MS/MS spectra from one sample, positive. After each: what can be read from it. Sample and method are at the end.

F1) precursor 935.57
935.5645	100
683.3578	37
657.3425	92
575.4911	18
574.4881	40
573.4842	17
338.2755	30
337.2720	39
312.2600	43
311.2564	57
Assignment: Not annotated. RT 21.4 min.

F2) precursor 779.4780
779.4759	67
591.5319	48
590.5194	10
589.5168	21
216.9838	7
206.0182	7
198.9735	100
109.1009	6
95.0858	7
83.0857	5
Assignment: By mass alone: 109.1009 C8H13+, 95.0858 C7H11+. RT 21.4 min.

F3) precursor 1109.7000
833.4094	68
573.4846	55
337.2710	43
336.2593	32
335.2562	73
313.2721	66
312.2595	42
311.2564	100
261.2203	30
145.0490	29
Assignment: No annotation. RT 21.4 min.

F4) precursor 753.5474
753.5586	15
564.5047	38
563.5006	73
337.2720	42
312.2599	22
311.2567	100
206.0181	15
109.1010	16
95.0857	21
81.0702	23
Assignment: By mass alone: 109.1010 C8H13+, 95.0857 C7H11+, 81.0702 C6H9+. RT 21.4 min.

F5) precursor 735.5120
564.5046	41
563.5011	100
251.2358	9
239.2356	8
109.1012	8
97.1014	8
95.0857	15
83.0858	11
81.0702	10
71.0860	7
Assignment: By mass alone: 109.1012 C8H13+, 97.1014 C7H13+, 95.0857 C7H11+, 83.0858 C6H11+, 81.0702 C6H9+, 71.0860 C5H11+. RT 21.5 min.

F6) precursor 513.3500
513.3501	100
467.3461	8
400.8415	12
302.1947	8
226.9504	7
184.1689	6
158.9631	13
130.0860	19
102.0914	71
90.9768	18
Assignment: No confident match or formula. RT 21.5 min.

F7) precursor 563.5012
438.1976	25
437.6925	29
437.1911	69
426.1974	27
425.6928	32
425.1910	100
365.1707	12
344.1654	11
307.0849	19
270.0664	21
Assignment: No confident match or formula. RT 21.5 min.

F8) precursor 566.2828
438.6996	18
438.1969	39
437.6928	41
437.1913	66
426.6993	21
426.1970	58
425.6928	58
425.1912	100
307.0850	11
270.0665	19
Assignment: Unknown. RT 21.6 min.

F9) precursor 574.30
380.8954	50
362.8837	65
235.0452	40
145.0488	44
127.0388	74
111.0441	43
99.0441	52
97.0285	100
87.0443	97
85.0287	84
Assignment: By mass alone: 97.0285 C5H5O2+, 87.0443 C4H7O2+, 85.0287 C4H5O2+. RT 21.6 min.

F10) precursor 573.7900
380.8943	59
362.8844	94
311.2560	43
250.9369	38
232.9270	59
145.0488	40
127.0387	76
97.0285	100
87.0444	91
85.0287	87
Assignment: By mass alone: 97.0285 C5H5O2+, 87.0444 C4H7O2+, 85.0287 C4H5O2+. RT 21.6 min.

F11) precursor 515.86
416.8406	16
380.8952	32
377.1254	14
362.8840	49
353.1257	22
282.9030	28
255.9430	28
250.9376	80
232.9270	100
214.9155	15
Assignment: Reads as inorganic or metal-containing ion. Confidence 0.80. RT 21.6 min.

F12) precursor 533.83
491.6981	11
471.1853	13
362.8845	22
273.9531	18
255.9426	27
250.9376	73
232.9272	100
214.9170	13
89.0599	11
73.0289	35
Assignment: Reads as inorganic or metal-containing ion. Confidence 0.80. RT 21.6 min.

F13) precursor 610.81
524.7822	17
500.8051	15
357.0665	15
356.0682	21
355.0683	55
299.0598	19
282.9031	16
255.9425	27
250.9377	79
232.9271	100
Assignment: Reads as inorganic or metal-containing ion. Confidence 0.80. RT 21.8 min.

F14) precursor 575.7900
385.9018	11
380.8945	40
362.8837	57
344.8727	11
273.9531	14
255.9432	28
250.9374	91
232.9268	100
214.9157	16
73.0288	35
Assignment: Reads as inorganic or metal-containing ion. Confidence 0.80. RT 21.8 min.

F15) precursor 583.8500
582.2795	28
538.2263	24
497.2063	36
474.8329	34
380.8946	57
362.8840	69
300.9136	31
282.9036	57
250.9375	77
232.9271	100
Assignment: Reads as inorganic or metal-containing ion. Confidence 0.80. RT 21.9 min.

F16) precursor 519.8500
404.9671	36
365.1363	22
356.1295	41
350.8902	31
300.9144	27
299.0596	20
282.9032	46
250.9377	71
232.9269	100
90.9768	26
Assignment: Reads as inorganic or metal-containing ion. Confidence 0.80. RT 21.9 min.

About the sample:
Organism: Nostoc punctiforme
Mass spectrometer: Q Exactive
Preparation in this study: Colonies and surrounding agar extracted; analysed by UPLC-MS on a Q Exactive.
Study design: Nostoc punctiforme wild type and a pks2 knockout mutant were grown on nitrogen-replete (BG11) and nitrogen-free (BG110) agar. Colonies and surrounding agar were extracted to compare metabolite profiles between mutant and wild type.
Extract: agar surrounding colonies
Genotype: wild type
Strain: ATCC 29133 (PCC 73102)
Study: Nostoc punctiforme ATCC 29133
MassIVE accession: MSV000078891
